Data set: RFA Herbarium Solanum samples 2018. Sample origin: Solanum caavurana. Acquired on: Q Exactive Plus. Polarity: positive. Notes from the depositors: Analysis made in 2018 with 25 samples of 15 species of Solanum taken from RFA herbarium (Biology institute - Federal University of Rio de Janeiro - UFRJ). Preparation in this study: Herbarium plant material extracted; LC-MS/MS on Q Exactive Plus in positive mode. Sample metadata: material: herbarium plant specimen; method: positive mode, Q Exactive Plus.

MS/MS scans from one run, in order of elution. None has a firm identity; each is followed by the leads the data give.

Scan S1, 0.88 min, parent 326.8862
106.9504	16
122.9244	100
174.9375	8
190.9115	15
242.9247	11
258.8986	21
Likely inorganic or metal-containing ion. Estimated probability 0.80.

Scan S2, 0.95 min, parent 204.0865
144.0652	98 <C6H10NO3+ (C2H4O2 lost)>
158.0808	33 <C7H12NO3+ (CH2O2 lost)>
204.0861	100 <precursor>
Ion formula C8H14NO5+; adduct and structure open. Likely class: Carboxylic acids and derivatives. A better scan would help confirm this. Estimated probability 0.98.

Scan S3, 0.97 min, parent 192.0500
86.0239	6 <C3H4NO2+>
100.0395	6 <C4H6NO2+ (C2H4O4 lost)>
100.0758	5
102.0550	9 <C4H8NO2+ (C2H2O4 lost)>
128.0340	22 <C5H6NO3+ (CH2O2 + H2O lost)>
128.0704	5
132.0289	69 <C4H6NO4+ (C2H4O2 lost)>
132.0652	15
146.0444	100 <C5H8NO4+ (CH2O2 lost)>
146.0808	45
174.0759	5
192.0499	12 <precursor>
Tentatively 2-(carboxymethylamino)butanedioic acid, O=C(O)CNC(CC(=O)O)C(=O)O (C6H9NO6, [M+H]+). Likely class: Carboxylic acids and derivatives. Estimated probability 0.54.
Structure candidates for C6H9NO6 [M+H]+, most likely first: 2-(carboxymethylamino)butanedioic acid, O=C(O)CNC(CC(=O)O)C(=O)O: 54%; other: 46%

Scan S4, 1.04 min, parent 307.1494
146.0809	22 <C6H12NO3+>
162.0757	100 <C6H12NO4+>
Best ion formula, uncertain: C12H23N2O7+. Estimated probability 0.53.

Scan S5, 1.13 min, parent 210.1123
121.0647	100 <C8H9O+ (C3H7NO2 lost)>
210.1115	21 <precursor>
Best ion formula, uncertain: C11H16NO3+. Estimated probability 0.87.

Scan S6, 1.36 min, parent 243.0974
117.0546	10 <C5H9O3+>
121.0647	100 <C8H9O+>
123.0551	7 <C6H7N2O+>
127.0501	24 <C5H7N2O2+>
Tentatively Thymidine, Cc1cn(C2CC(O)C(CO)O2)c(=O)[nH]c1=O (C10H14N2O5, [M+H]+). Likely class: Pyrimidine nucleosides. Estimated probability 0.50.
Structure candidates for C10H14N2O5 [M+H]+, most likely first: Thymidine, Cc1cn(C2CC(O)C(CO)O2)c(=O)[nH]c1=O: 50%; CC=C1C(=O)NC(=O)N1C1CC(O)C(CO)O1: 4%; other: 46%

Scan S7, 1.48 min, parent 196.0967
89.0599	3 <C4H9O2+>
90.0633	2
96.0446	18 <C5H6NO+>
113.9637	14
121.0647	5 <C8H9O+ (C2H5NO2 lost)>
125.9641	3
131.9740	10
140.0339	19 <C6H6NO3+ (C4H8 lost)>
149.9611	3
151.0751	8 <C9H11O2+ (CH3NO lost)>
168.0654	2 <C8H10NO3+ (C2H4 lost)>
172.9770	5
178.0860	2 <C10H12NO2+ (H2O lost)>
196.0964	100 <precursor>
Best ion formula, uncertain: C10H14NO3+. Estimated probability 0.68.

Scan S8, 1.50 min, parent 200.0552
80.0498	33 <C5H6N+>
84.0447	25 <C4H6NO+>
85.0287	5 <C4H5O2+>
88.0396	17 <C3H6NO2+>
110.0601	5 <C6H8NO+ (C2H2O4 lost)>
121.0647	100
128.9506	7
142.1223	16
146.9609	5
154.0495	13 <C7H8NO3+ (CH2O2 lost)>
158.9609	5
172.0600	7 <C7H10NO4+ (CO lost)>
182.0444	44 <C8H8NO4+ (H2O lost)>
200.0552	11 <precursor>
Ion formula C8H10NO5+; adduct and structure open. Likely class: Carboxylic acids and derivatives. Estimated probability 0.99.

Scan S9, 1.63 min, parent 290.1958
75.0445	4 <C3H7O2+>
121.0647	5 <C8H9O+>
144.1380	60 <C8H18NO+>
170.0802	3
290.1953	100 <precursor>
C14H28NO5+; most likely C14H27NO5 as [M+H]+. No structure assigned. Estimated probability 0.81.

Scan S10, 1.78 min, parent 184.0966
72.9375	5
100.0759	16 <C5H10NO+ (C4H4O2 lost)>
113.9636	7
114.9653	4
131.9740	5
132.9760	4
138.0910	100 <C8H12NO+ (CH2O2 lost)>
142.9612	4
160.9713	9
166.0859	32 <C9H12NO2+ (H2O lost)>
184.0964	44 <precursor>
C9H14NO3+; most likely C9H13NO3 as [M+H]+. No structure assigned. Estimated probability 0.83.

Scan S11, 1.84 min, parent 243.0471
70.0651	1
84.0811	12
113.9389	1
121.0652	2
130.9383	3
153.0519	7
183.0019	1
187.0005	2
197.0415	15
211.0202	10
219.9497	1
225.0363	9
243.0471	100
Precursor loses H2O to 225.0363, CH4O to 211.0202, CH2O2 to 197.0415.

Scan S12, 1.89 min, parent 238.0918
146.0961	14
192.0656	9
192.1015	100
Ion formula C8H16NO7+; adduct and structure open. This ion alone may not settle the call. Much of the strong signal is not assigned to this ion.

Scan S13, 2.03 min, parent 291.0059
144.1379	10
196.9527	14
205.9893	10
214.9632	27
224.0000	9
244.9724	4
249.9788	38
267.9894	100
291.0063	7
Likely inorganic or metal-containing ion. Estimated probability 0.80.

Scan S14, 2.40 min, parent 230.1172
110.0601	63 <C6H8NO+>
121.0647	100 <C8H9O+>
184.0963	5
198.9748	9
212.0911	5
230.1171	76 <precursor>
C14H16NO2+; most likely C14H15NO2 as [M+H]+. No structure assigned. Likely class: Phenols. Estimated probability 0.85.
Structure candidates for C14H15NO2 [M+H]+, most likely first: Oc1ccc(CCNc2ccc(O)cc2)cc1 (in silico): 13%; 4-[1-(4-hydroxyanilino)ethyl]phenol, CC(Nc1ccc(O)cc1)c1ccc(O)cc1: 9%; other: 78%

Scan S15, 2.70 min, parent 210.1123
69.0704	1 <C5H9+>
96.0446	22 <C5H6NO+>
121.0647	12 <C8H9O+ (C3H7NO2 lost)>
138.0911	5 <C8H12NO+ (C3H4O2 lost)>
140.0338	2 <C6H6NO3+ (C5H10 lost)>
210.1120	100 <precursor>
Best ion formula, uncertain: C11H16NO3+. Estimated probability 0.58.
Structure candidates for C11H15NO3 [M+H]+, most likely first: 6-(4-oxo-1-pyridinyl)hexanoic acid, O=C(O)CCCCCn1ccc(=O)cc1: 11%; 6-pyridin-3-yloxyhexanoic acid, O=C(O)CCCCCOc1cccnc1: 5%; other: 84%

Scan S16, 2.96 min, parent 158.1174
98.0602	37 <C5H8NO+ (C3H8O lost)>
106.9921	8
115.9640	2
117.9594	3
125.0024	30
128.9507	2
140.1066	18 <C8H14NO+ (H2O lost)>
146.9610	2
158.1172	100 <precursor>
C8H16NO2+; most likely C8H15NO2 as [M+H]+. No structure assigned. Estimated probability 0.86.

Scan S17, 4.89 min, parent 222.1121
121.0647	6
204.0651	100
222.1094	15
Best ion formula, uncertain: C12H16NO3+. This spectrum alone may not be enough to confirm it. Much of the strong signal is not assigned to this ion.

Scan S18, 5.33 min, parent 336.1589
121.0648	19 <C8H9O+>
216.1016	18 <C13H14NO2+>
336.1586	100 <precursor>
C21H22NO3+; most likely C21H21NO3 as [M+H]+. No structure assigned. Estimated probability 0.84.

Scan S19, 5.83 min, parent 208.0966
60.0449	100 <C2H6NO+>
106.0652	24 <C7H8N+>
107.0492	98 <C7H7O+>
131.0489	50 <C9H7O+ (C2H7NO2 lost)>
148.0753	66 <C9H10NO+ (C2H4O2 lost)>
149.0592	24 <C9H9O2+ (C2H5NO lost)>
190.0857	17 <C11H12NO2+ (H2O lost)>
208.0964	7 <precursor>
Tentatively 3-acetamido-3-phenylpropanoic acid, CC(=O)NC(CC(=O)O)c1ccccc1 (C11H13NO3, [M+H]+). Estimated probability 0.64.
Structure candidates for C11H13NO3 [M+H]+, most likely first: 3-acetamido-3-phenylpropanoic acid, CC(=O)NC(CC(=O)O)c1ccccc1: 64%; other: 36%

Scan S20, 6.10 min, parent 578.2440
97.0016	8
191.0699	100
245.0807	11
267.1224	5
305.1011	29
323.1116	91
Formula candidates: C25H40NO14+, score 0.66; C26H44NO9S2+, score 0.28. Top candidate: [M+NH4]+ of C25H36O14. Under C25H40NO14+: fragment formulas: 323.1116 C16H19O7+, 305.1011 C16H17O6+, 267.1224 C14H19O5+, 245.0807 C14H13O4+, 191.0699 C11H11O3+.

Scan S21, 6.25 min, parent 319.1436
121.0647	72 <C8H9O+>
199.0861	25 <C12H11N2O+>
319.1433	100 <precursor>
C20H19N2O2+; most likely C20H18N2O2 as [M+H]+. No structure assigned. Estimated probability 0.90.

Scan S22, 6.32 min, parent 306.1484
121.0647	20 <C8H9O+>
186.0909	23 <C12H12NO+>
219.1738	1
306.1479	100 <precursor>
Best ion formula, uncertain: C20H20NO2+. Estimated probability 0.59.
Structure candidates for C20H19NO2 [M+H]+, most likely first: 4-(3-methyl-1,2-oxazol-5-yl)-1,3-diphenylbutan-1-one, Cc1cc(CC(CC(=O)c2ccccc2)c2ccccc2)on1: 20%; other: 80%

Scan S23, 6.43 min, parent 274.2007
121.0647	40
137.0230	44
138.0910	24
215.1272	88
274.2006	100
Precursor loses C3H9N to 215.1272.

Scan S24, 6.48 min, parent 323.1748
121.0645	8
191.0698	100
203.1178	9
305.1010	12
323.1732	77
Best ion formula, uncertain: C20H23N2O2+. Much of the strong signal is not assigned to this ion.

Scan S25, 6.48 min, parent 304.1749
158.1172	100 <C8H16NO2+>
304.1744	13 <precursor>
C14H26NO6+; most likely C14H25NO6 as [M+H]+. No structure assigned. Estimated probability 0.80.

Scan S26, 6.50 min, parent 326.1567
68.9928	3
93.0700	4 <C7H9+>
102.0552	5 <C4H8NO2+>
121.0647	3 <C8H9O+>
121.1010	3 <C9H13+>
142.0859	3 <C7H12NO2+>
180.0992	20 <C8H15NNaO2+>
280.1900	5
290.1842	2
308.1841	3
326.1564	100 <precursor>
C14H25NNaO6+; most likely C14H25NO6 as [M+Na]+. No structure assigned. This ion alone may not settle the call. Estimated probability 0.74.

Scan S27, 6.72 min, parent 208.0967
120.0807	100 <C8H10N+ phenylalanine immonium>
149.0594	4 <C9H9O2+ (piece *C(Cc1ccccc1)C(=O)O)>
162.0909	33 <C10H12NO+ (CH2O2 lost)>
166.0858	66 <C9H12NO2+ (C2H2O lost)>
191.0697	35 <C11H11O3+ (NH3 lost)>
208.0963	9 <precursor>
[M+H]+ of C11H13NO3, probably N-acetylphenylalanine, CC(=O)NC(Cc1ccccc1)C(=O)O. Likely class: Carboxylic acids and derivatives. Estimated probability 0.90.
Structure candidates for C11H13NO3 [M+H]+, most likely first: N-acetylphenylalanine, CC(=O)NC(Cc1ccccc1)C(=O)O: 90%; other: 10%

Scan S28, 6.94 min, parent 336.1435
82.0655	13 <C5H8N+>
128.0705	35 <C6H10NO2+>
191.0699	100 <C11H11O3+>
336.1433	80 <precursor>
C17H22NO6+; most likely C17H21NO6 as [M+H]+. No structure assigned. Estimated probability 0.80.

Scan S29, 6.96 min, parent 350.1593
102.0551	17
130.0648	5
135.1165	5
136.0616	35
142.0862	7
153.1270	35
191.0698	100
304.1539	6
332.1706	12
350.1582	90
Low-mass fragments fit 153.1270 C10H17O+, 142.0862 C7H12NO2+, 136.0616 C5H6N5+, 135.1165 C10H15+, 102.0551 C4H8NO2+. Commonly read as 136.0616 (protonated adenine), though other structures fit.
